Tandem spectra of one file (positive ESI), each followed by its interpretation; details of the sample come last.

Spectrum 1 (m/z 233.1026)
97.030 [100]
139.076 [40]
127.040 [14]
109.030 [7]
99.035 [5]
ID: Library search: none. Ranked ion formulas (unconfirmed): C10H17O6+ (80% of fragment height). Top candidate: [M+H]+ of C10H16O6. If C10H17O6+: peaks explained: 139.076 C8H11O2+, 127.040 C6H7O3+, 97.030 C5H5O2+. tR 7.2 min.

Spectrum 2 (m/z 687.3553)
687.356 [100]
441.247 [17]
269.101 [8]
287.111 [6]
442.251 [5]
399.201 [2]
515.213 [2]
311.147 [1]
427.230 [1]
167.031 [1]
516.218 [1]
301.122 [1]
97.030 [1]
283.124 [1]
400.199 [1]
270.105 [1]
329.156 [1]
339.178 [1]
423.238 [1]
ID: C32H56NaO14+; most likely C32H56O14 as [M+Na]+. No structure assigned. This scan alone may not settle the call. tR 7.3 min.
Assigned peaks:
  687.356: C32H56NaO14+ (precursor)
  515.213: C22H36NaO12+
  441.247: C21H38NaO8+
  399.201: C18H32NaO8+
  339.178: C16H28NaO6+
  329.156: C23H21O2+
  311.147: C14H24NaO6+
  287.111: C11H20NaO7+
  269.101: C11H18NaO6+

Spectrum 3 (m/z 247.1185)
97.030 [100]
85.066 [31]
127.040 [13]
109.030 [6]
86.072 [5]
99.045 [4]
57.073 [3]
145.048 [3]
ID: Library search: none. No confident formula. Neutral losses: C6H10O5 to 85.066. Low-mass fragments fit 127.040 C6H7O3+, 85.066 C5H9O+. tR 7.4 min.

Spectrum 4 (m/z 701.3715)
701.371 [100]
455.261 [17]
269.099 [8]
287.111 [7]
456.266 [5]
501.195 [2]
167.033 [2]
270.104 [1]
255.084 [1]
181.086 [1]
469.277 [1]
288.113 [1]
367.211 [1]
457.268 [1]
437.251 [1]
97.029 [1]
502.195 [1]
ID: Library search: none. Ranked ion formulas (unconfirmed): C41H48F3N4O3+ (100% of fragment height). tR 7.7 min.

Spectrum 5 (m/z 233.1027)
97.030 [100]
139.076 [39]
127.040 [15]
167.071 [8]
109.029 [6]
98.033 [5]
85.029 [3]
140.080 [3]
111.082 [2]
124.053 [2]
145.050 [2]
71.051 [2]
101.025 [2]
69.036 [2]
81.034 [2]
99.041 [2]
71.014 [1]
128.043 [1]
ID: Tentative composition C10H17O6+. This spectrum alone may not be enough to confirm it. tR 7.8 min.
Assigned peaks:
  167.071: C9H11O3+ (loss of CH6O3)
  139.076: C8H11O2+ (loss of C2H6O4)
  127.040: C6H7O3+
  109.029: C6H5O2+
  97.030: C5H5O2+
Chance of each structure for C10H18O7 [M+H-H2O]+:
  CC(C)C(=O)OC1C(CO)OC(O)C(O)C1O: 5%
  CCCC(=O)OC(C(O)C=O)C(O)C(O)CO: 3%
  CC(C)C(=O)OCC(O)C(O)C(O)C(O)C=O: 3%
  CC(C)C(=O)OC1C(O)C(O)OC(CO)C1O (in silico): 3%
  none of these: 86%

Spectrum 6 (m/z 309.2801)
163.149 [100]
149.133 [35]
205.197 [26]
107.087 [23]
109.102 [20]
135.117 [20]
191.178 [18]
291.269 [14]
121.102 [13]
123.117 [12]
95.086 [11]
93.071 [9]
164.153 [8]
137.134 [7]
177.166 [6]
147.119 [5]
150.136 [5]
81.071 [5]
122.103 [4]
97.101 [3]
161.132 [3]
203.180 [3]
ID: Tentatively Sclareol, C=CC(C)(O)CCC1C(C)(O)CCC2C(C)(C)CCCC21C (C20H36O2, [M+H]+). Likely class: Prenol lipids. tR 7.9 min.
Assigned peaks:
  291.269: C20H35O+ (loss of H2O)
  205.197: C15H25+
  177.166: C13H21+
  163.149: C12H19+
  149.133: C11H17+
  147.119: C11H15+
  137.134: C10H17+
  135.117: C10H15+
  123.117: C9H15+
  121.102: C9H13+
  109.102: C8H13+
  107.087: C8H11+
  95.086: C7H11+
  93.071: C7H9+
  81.071: C6H9+
Chance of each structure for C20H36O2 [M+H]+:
  Sclareol, C=CC(C)(O)CCC1C(C)(O)CCC2C(C)(C)CCCC21C: 57%
  CC1(CCO)CCC2C(C)(CCC3C(C)(C)CCCC32C)O1: 4%
  CC(O)C1(C)CCC2C(C)(CCC3C(C)(C)CCCC32C)O1 (in silico): 4%
  none of these: 35%

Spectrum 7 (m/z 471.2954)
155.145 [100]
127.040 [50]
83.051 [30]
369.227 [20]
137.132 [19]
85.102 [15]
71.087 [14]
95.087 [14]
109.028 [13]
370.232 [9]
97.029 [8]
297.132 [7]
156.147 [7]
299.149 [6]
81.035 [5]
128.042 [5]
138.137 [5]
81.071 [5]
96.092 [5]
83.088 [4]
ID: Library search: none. No confident formula. Low-mass fragments fit 155.145 C10H19O+, 127.040 C6H7O3+, 85.102 C6H13+. tR 8.0 min.

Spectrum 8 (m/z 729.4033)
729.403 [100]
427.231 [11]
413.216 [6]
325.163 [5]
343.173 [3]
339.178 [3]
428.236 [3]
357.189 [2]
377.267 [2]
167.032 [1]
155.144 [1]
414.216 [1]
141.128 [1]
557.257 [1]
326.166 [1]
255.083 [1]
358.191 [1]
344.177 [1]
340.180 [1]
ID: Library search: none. No confident formula. Low-mass fragments fit 141.128 C9H17O+. tR 8.1 min.

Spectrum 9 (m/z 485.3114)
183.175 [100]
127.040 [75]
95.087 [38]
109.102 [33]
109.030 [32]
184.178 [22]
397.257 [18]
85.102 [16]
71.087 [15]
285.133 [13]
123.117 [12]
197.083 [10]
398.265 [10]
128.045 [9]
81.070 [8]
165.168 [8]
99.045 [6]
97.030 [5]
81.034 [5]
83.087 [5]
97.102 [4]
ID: Tentative composition C26H45O8+. tR 8.4 min.
Assigned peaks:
  197.083: C10H13O4+
  183.175: C12H23O+
  127.040: C6H7O3+
  123.117: C9H15+
  109.102: C8H13+
  99.045: C5H7O2+
  97.102: C7H13+
  97.030: C5H5O2+
  95.087: C7H11+
  85.102: C6H13+
  83.087: C6H11+
  81.070: C6H9+
  81.034: C5H5O+
  71.087: C5H11+

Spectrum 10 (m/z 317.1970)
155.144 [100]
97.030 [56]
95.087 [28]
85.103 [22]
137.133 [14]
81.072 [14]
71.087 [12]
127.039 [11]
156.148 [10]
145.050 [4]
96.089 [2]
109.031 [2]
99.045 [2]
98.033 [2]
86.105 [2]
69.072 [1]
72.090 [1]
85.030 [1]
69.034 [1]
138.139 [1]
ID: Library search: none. Ranked ion formulas (unconfirmed): C16H29O6+ (45% of fragment height). Top candidate: [M+H]+ of C16H28O6. If C16H29O6+: fragments: 155.144 C10H19O+, 145.050 C6H9O4+, 137.133 C10H17+, 127.039 C6H7O3+, 97.030 C5H5O2+. Neutral losses: C6H10O5 to 155.144. tR 8.4 min.

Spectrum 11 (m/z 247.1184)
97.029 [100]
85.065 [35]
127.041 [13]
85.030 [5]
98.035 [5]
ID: C11H19O6+; most likely C11H18O6 as [M+H]+. No structure assigned. tR 8.7 min.
Assigned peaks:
  127.041: C6H7O3+
  97.029: C5H5O2+
  85.065: C5H9O+

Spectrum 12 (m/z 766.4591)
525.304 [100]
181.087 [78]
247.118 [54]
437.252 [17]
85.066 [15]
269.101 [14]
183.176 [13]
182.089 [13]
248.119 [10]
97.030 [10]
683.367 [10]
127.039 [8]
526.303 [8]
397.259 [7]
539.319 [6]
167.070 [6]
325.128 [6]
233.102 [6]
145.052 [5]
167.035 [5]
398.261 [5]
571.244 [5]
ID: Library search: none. No confident formula. Low-mass fragments fit 145.052 C7H5N4+, 85.066 C5H9O+. tR 8.7 min.

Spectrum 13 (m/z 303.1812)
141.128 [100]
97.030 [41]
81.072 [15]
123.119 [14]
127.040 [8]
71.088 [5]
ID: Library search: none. No confident formula. Neutral losses: C6H10O5 to 141.128. Low-mass fragments fit 141.128 C9H17O+, 127.040 C6H7O3+. tR 9.1 min.

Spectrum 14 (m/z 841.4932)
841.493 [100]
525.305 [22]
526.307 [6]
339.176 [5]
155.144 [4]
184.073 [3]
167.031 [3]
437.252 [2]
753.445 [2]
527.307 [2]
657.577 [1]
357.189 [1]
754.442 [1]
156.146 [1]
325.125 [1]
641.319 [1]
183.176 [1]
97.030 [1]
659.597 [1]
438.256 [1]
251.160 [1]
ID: Tentative composition C42H74NaO15+. tR 9.8 min.
Assigned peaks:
  841.493: C42H74NaO15+ (precursor)
  641.319: C30H50NaO13+
  525.305: C26H46NaO9+
  437.252: C22H38NaO7+
  339.176: C25H23O+
  325.125: C23H17O2+
  155.144: C10H19O+

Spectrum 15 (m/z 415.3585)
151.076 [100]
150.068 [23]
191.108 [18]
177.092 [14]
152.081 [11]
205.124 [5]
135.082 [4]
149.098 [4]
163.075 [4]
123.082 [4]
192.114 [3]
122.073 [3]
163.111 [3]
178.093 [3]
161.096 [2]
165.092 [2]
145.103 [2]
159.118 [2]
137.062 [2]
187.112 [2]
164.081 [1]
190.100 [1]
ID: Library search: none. Ranked ion formulas (unconfirmed): C28H47O2+ (70% of fragment height). If C28H47O2+: peaks explained: 205.124 C13H17O2+, 191.108 C12H15O2+, 177.092 C11H13O2+, 151.076 C9H11O2+, 135.082 C9H11O+. tR 10.8 min.

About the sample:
Source given for the study: food metagenome
Instrument: maXis
Method: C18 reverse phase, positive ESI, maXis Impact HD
Extract: ethanol-water (19:1)
Food source: plant
Material: Physalis dried
Data set: GFOP - Food - Italy - Italy plate2
